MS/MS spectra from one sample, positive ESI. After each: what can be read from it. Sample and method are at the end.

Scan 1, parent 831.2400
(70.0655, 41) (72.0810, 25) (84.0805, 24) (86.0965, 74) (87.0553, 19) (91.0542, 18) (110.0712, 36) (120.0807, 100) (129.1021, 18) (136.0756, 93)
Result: By mass alone: 120.0807 C8H10N+, 91.0542 C7H7+, 87.0553 C3H7N2O+, 86.0965 C5H12N+, 84.0805 C5H10N+, 72.0810 C4H10N+, 70.0655 C4H8N+. Possible markers: 120.0807 (phenylalanine immonium), 91.0542 (benzyl or tropylium), 86.0965 (leucine or isoleucine immonium). RT = 259 s

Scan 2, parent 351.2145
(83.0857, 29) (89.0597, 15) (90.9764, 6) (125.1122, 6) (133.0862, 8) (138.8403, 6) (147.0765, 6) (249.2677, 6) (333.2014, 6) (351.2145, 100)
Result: Best ion formula, uncertain: C18H32NaO5+. This ion alone may not settle the call. RT = 259 s.
Fragment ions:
- m/z 83.0857 C6H11+
- m/z 351.2145 C18H32NaO5+ precursor

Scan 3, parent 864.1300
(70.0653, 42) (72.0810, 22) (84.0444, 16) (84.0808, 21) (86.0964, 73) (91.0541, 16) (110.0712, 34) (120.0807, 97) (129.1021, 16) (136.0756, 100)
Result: By mass alone: 120.0807 C8H10N+, 91.0541 C7H7+, 86.0964 C5H12N+, 84.0808 C5H10N+, 84.0444 C4H6NO+, 72.0810 C4H10N+, 70.0653 C4H8N+. Possible markers: 120.0807 (phenylalanine immonium), 91.0541 (benzyl or tropylium), 86.0964 (leucine or isoleucine immonium). RT = 260 s

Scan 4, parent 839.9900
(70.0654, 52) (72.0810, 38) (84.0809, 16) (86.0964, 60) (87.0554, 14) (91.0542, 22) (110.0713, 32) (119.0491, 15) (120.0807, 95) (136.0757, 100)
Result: By mass alone: 120.0807 C8H10N+, 91.0542 C7H7+, 87.0554 C3H7N2O+, 86.0964 C5H12N+, 84.0809 C5H10N+, 72.0810 C4H10N+, 70.0654 C4H8N+. Possible markers: 120.0807 (phenylalanine immonium), 91.0542 (benzyl or tropylium), 86.0964 (leucine or isoleucine immonium). RT = 263 s

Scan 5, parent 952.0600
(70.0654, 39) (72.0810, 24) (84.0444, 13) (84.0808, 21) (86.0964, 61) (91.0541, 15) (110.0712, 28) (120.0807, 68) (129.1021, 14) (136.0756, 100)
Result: By mass alone: 120.0807 C8H10N+, 91.0541 C7H7+, 86.0964 C5H12N+, 84.0808 C5H10N+, 84.0444 C4H6NO+, 72.0810 C4H10N+, 70.0654 C4H8N+. Possible markers: 120.0807 (phenylalanine immonium), 86.0964 (leucine or isoleucine immonium), 84.0808 (lysine or pipecolate immonium). RT = 263 s

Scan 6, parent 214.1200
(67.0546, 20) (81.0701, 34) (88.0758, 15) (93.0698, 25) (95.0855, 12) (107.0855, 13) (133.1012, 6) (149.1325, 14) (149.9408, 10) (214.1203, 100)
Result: Ion C12H17NNaO+, likely [M+Na]+ of C12H17NO; structure open. This ion alone may not settle the call. RT = 264 s.
Fragment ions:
- m/z 67.0546 C5H7+
- m/z 81.0701 C6H9+
- m/z 88.0758 C4H10NO+
- m/z 93.0698 C7H9+
- m/z 95.0855 C7H11+
- m/z 107.0855 C8H11+
- m/z 133.1012 C10H13+
- m/z 149.1325 C11H17+
- m/z 214.1203 C12H17NNaO+ precursor

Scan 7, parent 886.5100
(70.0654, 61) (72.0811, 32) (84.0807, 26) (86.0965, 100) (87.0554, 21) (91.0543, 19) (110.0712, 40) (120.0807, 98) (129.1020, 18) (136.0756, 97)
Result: By mass alone: 120.0807 C8H10N+, 91.0543 C7H7+, 87.0554 C3H7N2O+, 86.0965 C5H12N+, 84.0807 C5H10N+, 72.0811 C4H10N+, 70.0654 C4H8N+. Possible markers: 120.0807 (phenylalanine immonium), 91.0543 (benzyl or tropylium), 86.0965 (leucine or isoleucine immonium). RT = 265 s

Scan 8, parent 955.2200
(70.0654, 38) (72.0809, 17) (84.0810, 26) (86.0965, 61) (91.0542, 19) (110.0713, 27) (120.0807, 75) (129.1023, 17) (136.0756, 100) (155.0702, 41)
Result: By mass alone: 120.0807 C8H10N+, 91.0542 C7H7+, 86.0965 C5H12N+, 84.0810 C5H10N+, 72.0809 C4H10N+, 70.0654 C4H8N+. Possible markers: 120.0807 (phenylalanine immonium), 91.0542 (benzyl or tropylium), 86.0965 (leucine or isoleucine immonium). RT = 267 s

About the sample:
Organism or sample type: Homo sapiens
Acquired on: Q Exactive
Preparation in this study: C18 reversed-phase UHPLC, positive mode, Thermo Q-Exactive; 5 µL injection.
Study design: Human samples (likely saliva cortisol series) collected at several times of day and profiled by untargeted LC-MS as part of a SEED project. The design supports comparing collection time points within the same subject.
Sample: time: 19:00; method: C18 reversed-phase, positive mode, Q Exactive
Data set: SEED - - part 1 Jan 2018
Repository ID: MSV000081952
